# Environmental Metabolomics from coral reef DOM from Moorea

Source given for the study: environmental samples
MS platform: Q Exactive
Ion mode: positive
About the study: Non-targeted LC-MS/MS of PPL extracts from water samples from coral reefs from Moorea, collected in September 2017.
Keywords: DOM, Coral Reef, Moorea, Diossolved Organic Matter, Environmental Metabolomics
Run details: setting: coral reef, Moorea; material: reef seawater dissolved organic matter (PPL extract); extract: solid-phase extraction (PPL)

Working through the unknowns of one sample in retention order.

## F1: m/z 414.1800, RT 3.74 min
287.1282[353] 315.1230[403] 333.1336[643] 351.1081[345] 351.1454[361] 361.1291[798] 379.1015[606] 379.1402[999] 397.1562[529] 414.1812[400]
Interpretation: Reads as metal adduct ion. Confidence 0.75.

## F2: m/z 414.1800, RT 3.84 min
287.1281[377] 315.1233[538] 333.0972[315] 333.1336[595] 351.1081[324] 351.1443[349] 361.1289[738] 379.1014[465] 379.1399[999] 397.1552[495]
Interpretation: Reads as metal adduct ion. Confidence 0.75.

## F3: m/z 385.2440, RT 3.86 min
81.0701[55] [C6H9+] 83.0494[999] [C5H7O+] 85.0650[76] [C5H9O+] 87.0443[82] [C4H7O2+] 101.0599[62] [C5H9O2+] 127.0756[107] [C7H11O2+] 129.0912[61] [C7H13O2+] 141.0912[270] [C8H13O2+] 157.0863[109] [C8H13O3+] 309.1907[46] [C14H29O7+ (loss of C3H8O2)]
Interpretation: Ion C17H37O9+, likely [M+H]+ of C17H36O9; structure open. Confidence 0.83.

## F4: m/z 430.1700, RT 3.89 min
117.0911[440] [C6H13O2+] 119.0705[515] [C5H11O3+] 141.0549[760] [C7H9O3+] 205.1070[837] [C9H17O5+] 267.1803[893] 331.1181[514] [C18H19O6+ (loss of CH9NO4)] 349.1294[705] [C18H21O7+ (loss of CH7NO3)] 367.1397[458] [C18H23O8+ (loss of CH5NO2)] 377.1241[874] [C19H21O8+ (loss of 2 H2O + NH3)] 395.1339[999] [C19H23O9+ (loss of H2O + NH3)]
Interpretation: Ion formula probably C19H28NO10+. Confidence 0.76.

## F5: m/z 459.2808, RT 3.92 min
81.0701[106] [C6H9+] 83.0494[999] [C5H7O+] 87.0443[130] [C4H7O2+] 101.0601[94] [C5H9O2+] 127.0756[191] [C7H11O2+] 129.0912[85] [C7H13O2+] 141.0913[208] [C8H13O2+] 143.0707[76] [C7H11O3+] 157.0863[148] [C8H13O3+] 447.3484[74]
Interpretation: Ion C20H43O11+, likely [M+H]+ of C20H42O11; structure open. Class: Glycerolipids. Confidence 0.81.

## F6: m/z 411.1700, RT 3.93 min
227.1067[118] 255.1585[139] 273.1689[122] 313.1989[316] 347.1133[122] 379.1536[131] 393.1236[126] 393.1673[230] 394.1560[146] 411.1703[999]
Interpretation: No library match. Formula: undetermined.

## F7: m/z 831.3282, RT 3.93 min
84.0446[293] [C4H6NO+] 122.0603[214] [C7H8NO+] 144.0660[999] [C6H10NO3+] 150.0552[570] [C8H8NO2+] 161.0928[157] [C6H13N2O3+] 182.0818[742] [C9H12NO3+] 210.0762[261] [C10H12NO4+] 227.1040[173] 241.0828[167] 255.0982[500] [C11H15N2O5+]
Interpretation: Ion formula probably C34H51N6O18+. Confidence 0.52.

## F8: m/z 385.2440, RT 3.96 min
81.0702[141] [C6H9+] 83.0494[999] [C5H7O+] 85.0650[74] [C5H9O+] 87.0443[219] [C4H7O2+] 99.0442[78] [C5H7O2+] 101.0599[156] [C5H9O2+] 127.0755[331] [C7H11O2+] 129.0912[134] [C7H13O2+] 141.0912[209] [C8H13O2+] 159.1019[121] [C8H15O3+]
Interpretation: Ion C17H37O9+, likely [M+H]+ of C17H36O9; structure open. Confidence 0.84.

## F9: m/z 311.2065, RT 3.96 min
83.0494[999] [C5H7O+] 85.0650[92] [C5H9O+] 87.0442[208] [C4H7O2+] 99.0442[150] [C5H7O2+] 101.0599[230] [C5H9O2+] 127.0755[192] [C7H11O2+ (loss of C7H20O5)] 129.0912[115] [C7H13O2+ (loss of C7H18O5)] 141.0912[180] [C8H13O2+ (loss of C6H18O5)] 159.1020[156] [C8H15O3+ (loss of C6H16O4)] 311.2043[239] [C14H31O7+ precursor]
Interpretation: Ion C14H31O7+, likely [M+H]+ of C14H30O7; structure open. This scan alone may not settle the call. Confidence 0.88.

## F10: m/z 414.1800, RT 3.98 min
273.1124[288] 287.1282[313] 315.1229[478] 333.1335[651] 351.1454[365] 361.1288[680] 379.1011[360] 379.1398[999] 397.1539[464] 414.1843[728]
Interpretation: Reads as metal adduct ion. Confidence 0.74.

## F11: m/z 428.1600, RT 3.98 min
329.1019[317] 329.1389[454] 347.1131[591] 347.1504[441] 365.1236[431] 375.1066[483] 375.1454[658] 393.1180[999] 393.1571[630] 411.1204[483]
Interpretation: Reads as metal adduct ion. Confidence 0.74.

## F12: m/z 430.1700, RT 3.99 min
83.0494[999] [C5H7O+] 127.0754[480] [C7H11O2+] 267.1803[474] 331.1179[368] [C18H19O6+ (loss of CH9NO4)] 349.1289[707] [C18H21O7+ (loss of CH7NO3)] 367.1405[330] [C18H23O8+ (loss of CH5NO2)] 377.1237[610] [C19H21O8+ (loss of 2 H2O + NH3)] 385.2443[528] 395.1336[961] [C19H23O9+ (loss of H2O + NH3)] 413.1455[396] [C19H25O10+ (loss of NH3)]
Interpretation: Ion formula probably C19H28NO10+. This scan alone may not settle the call. Confidence 0.63.

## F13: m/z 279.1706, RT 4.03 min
86.0966[999] [C5H12N+ (loss of C10H11NO3)] 120.0810[58] [C8H10N+ (loss of C7H13NO3)] 149.0237[53] [C8H5O3+ (loss of C7H18N2)] 166.0866[82] [C9H12NO2+ (loss of C6H11NO)] 173.0960[33] 229.1349[47] [C14H17N2O+ (loss of CH6O2)] 234.1126[43] [C13H16NO3+ (loss of C2H7N)] 261.1235[130] 261.1596[64] [C15H21N2O2+ (loss of H2O)] 279.1716[308] [C15H23N2O3+ precursor]
Interpretation: Tentatively H-Leu-Phe-OH, CC(C)CC(N)C(=O)NC(Cc1ccccc1)C(=O)O or a related isomer (C15H22N2O3, [M+H]+). Class: Carboxylic acids and derivatives. Confidence 0.58.
Chance of each structure for C15H22N2O3 [M+H]+: H-Leu-Phe-OH, CC(C)CC(N)C(=O)NC(Cc1ccccc1)C(=O)O (22%); H-Ile-Phe, CCC(C)C(N)C(=O)NC(Cc1ccccc1)C(=O)O (7%); something else (71%)

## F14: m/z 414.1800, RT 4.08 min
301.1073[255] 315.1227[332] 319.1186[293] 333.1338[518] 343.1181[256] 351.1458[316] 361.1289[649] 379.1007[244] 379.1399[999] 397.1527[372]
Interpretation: Reads as metal adduct ion. Confidence 0.74.

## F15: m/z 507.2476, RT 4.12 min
81.0701[144] [C6H9+] 83.0494[999] [C5H7O+] 87.0442[108] [C4H7O2+] 101.0598[109] [C5H9O2+] 127.0755[267] [C7H11O2+] 129.0910[94] [C7H13O2+] 139.0062[125] [C3H7O4S+] 141.0912[249] [C8H13O2+] 207.0325[136] [C7H11O5S+] 507.2526[107] [C20H43O12S+ precursor]
Interpretation: Ion formula probably C20H43O12S+. This ion alone may not settle the call. Confidence 0.59.

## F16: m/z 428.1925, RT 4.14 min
329.1388[668] [C19H21O5+ (loss of CH9NO4)] 347.1126[734] [C18H19O7+ (loss of C2H11NO2)] 347.1498[592] [C19H23O6+ (loss of CH7NO3)] 365.1235[654] [C18H21O8+ (loss of C2H9NO)] 375.1066[672] 375.1451[842] [C20H23O7+ (loss of 2 H2O + NH3)] 393.1172[999] 393.1563[934] [C20H25O8+ (loss of H2O + NH3)] 411.1286[537] 411.1673[502]
Interpretation: Ion C20H30NO9+, likely [M+NH4]+ of C20H26O9; structure open. Confidence 0.95.

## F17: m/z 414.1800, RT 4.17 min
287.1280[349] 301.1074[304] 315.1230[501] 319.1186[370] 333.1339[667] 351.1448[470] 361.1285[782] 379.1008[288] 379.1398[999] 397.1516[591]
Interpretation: Reads as metal adduct ion. This scan alone may not settle the call. Confidence 0.69.

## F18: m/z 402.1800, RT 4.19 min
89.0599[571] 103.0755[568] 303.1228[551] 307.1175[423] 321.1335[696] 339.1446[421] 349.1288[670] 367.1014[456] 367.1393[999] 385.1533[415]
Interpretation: Likely calcium adduct ion: CaC17H32NO7+. Confidence 0.85.

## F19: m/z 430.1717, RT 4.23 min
303.1227[379] [C17H19O5+ (loss of C2H9NO5)] 317.1027[446] [C17H17O6+ (loss of C2H11NO4)] 331.1180[564] [C18H19O6+ (loss of CH9NO4)] 335.1126[503] [C17H19O7+ (loss of C2H9NO3)] 349.1290[768] [C18H21O7+ (loss of CH7NO3)] 363.1070[367] [C18H19O8+ (loss of CH9NO2)] 367.1392[476] [C18H23O8+ (loss of CH5NO2)] 377.1234[821] [C19H21O8+ (loss of 2 H2O + NH3)] 395.1317[999] 413.1442[398] [C19H25O10+ (loss of NH3)]
Interpretation: Ion C19H28NO10+, likely [M+NH4]+ of C19H24O10; structure open. Confidence 0.89.

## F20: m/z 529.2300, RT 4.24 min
83.0493[38] [C5H7O+] 315.1785[60] [C14H28NaO6+] 355.2092[34] 373.2205[233] [C17H34NaO7+ (loss of C3H8O5S)] 391.2311[219] [C17H36NaO8+ (loss of C3H6O4S)] 413.2531[20] 431.2624[424] [C20H40NaO8+ (loss of H2O4S)] 453.1758[25] [C17H34NaO10S+ (loss of C3H8O2)] 511.2221[20] 529.2303[999] [C20H42NaO12S+ precursor]
Interpretation: Ion formula probably C20H42NaO12S+. This ion alone may not settle the call. Confidence 0.56.

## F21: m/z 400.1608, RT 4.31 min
117.0548[999] [C5H9O3+] 143.0706[948] [C7H11O3+] 251.1856[341] 318.0978[258] [C16H16NO6+ (loss of C2H10O3)] 319.1182[287] [C17H19O6+ (loss of CH7NO3)] 347.1129[274] [C18H19O7+ (loss of 2 H2O + NH3)] 350.1242[557] [C17H20NO7+ (loss of CH6O2)] 365.1232[445] [C18H21O8+ (loss of H2O + NH3)] 368.1343[519] [C17H22NO8+ (loss of CH4O)] 383.1316[312]
Interpretation: Ion formula probably C18H26NO9+. Confidence 0.81.

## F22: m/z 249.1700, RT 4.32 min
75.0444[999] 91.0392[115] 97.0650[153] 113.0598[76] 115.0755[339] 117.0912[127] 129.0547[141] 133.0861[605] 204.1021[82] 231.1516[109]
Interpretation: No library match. Candidate ion formulas, none certain: C12H25O5+ 0.75. The first would be C12H24O5 as [M+H]+. Assuming C12H25O5+: assigned ions: 133.0861 C6H13O3+, 129.0547 C6H9O3+, 117.0912 C6H13O2+, 115.0755 C6H11O2+, 113.0598 C6H9O2+, 97.0650 C6H9O+, 91.0392 C3H7O3+, 75.0444 C3H7O2+.

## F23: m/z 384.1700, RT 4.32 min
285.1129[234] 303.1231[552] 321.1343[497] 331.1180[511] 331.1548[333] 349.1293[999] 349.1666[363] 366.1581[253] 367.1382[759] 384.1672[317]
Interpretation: Reads as metal adduct ion. Confidence 0.78.

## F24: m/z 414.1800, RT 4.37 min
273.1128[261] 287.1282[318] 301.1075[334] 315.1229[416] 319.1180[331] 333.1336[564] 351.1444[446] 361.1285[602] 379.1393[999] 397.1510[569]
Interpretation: Reads as metal adduct ion. Confidence 0.74.

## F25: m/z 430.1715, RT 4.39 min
303.1229[305] [C17H19O5+ (loss of C2H9NO5)] 317.1024[435] [C17H17O6+ (loss of C2H11NO4)] 331.1180[337] [C18H19O6+ (loss of CH9NO4)] 335.1125[360] [C17H19O7+ (loss of C2H9NO3)] 349.1287[590] [C18H21O7+ (loss of CH7NO3)] 367.1387[479] [C18H23O8+ (loss of CH5NO2)] 377.1232[568] [C19H21O8+ (loss of 2 H2O + NH3)] 377.1613[357] 395.1314[999] 413.1416[389]
Interpretation: Ion C19H28NO10+, likely [M+NH4]+ of C19H24O10; structure open. Confidence 0.97.

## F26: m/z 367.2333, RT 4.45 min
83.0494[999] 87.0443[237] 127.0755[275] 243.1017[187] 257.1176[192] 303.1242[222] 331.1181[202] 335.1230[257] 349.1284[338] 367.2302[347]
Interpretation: Ion formula probably C17H35O8+. This scan alone may not settle the call.

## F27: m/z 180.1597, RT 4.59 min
89.0599[177] [C4H9O2+ (loss of C4H13NO)] 117.0912[999] [C6H13O2+ (loss of C2H9NO)] 163.1331[229] [C8H19O3+ (loss of NH3)] 180.1577[41] [C8H22NO3+ precursor]
Interpretation: [M+NH4]+ of C8H18O3; best candidate, uncertain: Diethylene glycol diethyl ether, CCOCCOCCOCC. Confidence 0.54.
Chance of each structure for C8H18O3 [M+NH4]+: Diethylene glycol diethyl ether, CCOCCOCCOCC (54%); 2,2-diethoxy-1-methoxypropane, CCOC(C)(COC)OCC (11%); 1,1,2-triethoxyethane, CCOCC(OCC)OCC (3%); 1,1-diethoxy-2-methoxypropane, CCOC(OCC)C(C)OC (3%); something else (29%)

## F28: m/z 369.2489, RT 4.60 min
81.0702[67] [C6H9+] 83.0494[999] [C5H7O+] 85.0650[86] [C5H9O+] 87.0442[69] [C4H7O2+] 101.0599[59] [C5H9O2+] 127.0755[134] [C7H11O2+] 129.0911[84] [C7H13O2+] 141.0912[284] [C8H13O2+] 159.1019[35] 293.1959[38]
Interpretation: Ion C17H37O8+, likely [M+H]+ of C17H36O8; structure open. Confidence 0.83.
Chance of each structure for C17H36O8 [M+H]+: pentaerythritol propoxylate (5/4 PO/OH), CC(O)COCC(COCC(C)O)(COCC(C)O)COCC(C)O (30%); OCCCOCC(COCCCO)(COCCCO)COCCCO (14%); COCCOCC(COCCOC)(COCCOC)COCCOC (4%); CC(CO)OCC(COC(C)CO)(COC(C)CO)COC(C)CO (3%); something else (49%)

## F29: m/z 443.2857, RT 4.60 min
81.0702[140] [C6H9+] 83.0494[999] [C5H7O+] 85.0650[85] [C5H9O+] 87.0443[133] [C4H7O2+] 99.0442[45] [C5H7O2+] 101.0599[87] [C5H9O2+] 127.0756[290] [C7H11O2+] 129.0912[109] [C7H13O2+] 141.0912[296] [C8H13O2+] 159.1019[58] [C8H15O3+]
Interpretation: Ion formula probably C20H43O10+. Confidence 0.61.

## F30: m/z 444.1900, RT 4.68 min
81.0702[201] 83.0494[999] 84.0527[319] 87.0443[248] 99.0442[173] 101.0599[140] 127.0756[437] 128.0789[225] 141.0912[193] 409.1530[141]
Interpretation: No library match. Formula: undetermined. Mass differences fit H2O + NH3 to 409.1530. Small ions: 141.0912 C8H13O2+, 127.0756 C7H11O2+, 101.0599 C5H9O2+, 99.0442 C5H7O2+, 87.0443 C4H7O2+, 83.0494 C5H7O+, 81.0702 C6H9+.
